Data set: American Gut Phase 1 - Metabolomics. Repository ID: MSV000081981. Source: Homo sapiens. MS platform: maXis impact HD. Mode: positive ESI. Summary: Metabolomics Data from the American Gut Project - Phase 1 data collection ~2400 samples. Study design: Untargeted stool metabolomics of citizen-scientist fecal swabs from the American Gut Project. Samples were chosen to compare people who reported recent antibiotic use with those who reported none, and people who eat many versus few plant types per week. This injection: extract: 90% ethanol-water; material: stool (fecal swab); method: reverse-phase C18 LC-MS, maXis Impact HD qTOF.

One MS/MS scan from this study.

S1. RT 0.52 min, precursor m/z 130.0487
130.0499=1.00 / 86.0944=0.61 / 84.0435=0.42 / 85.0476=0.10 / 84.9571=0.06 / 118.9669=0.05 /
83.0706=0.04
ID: Composition C5H8NO3+; not identified further. A better scan would help confirm this.
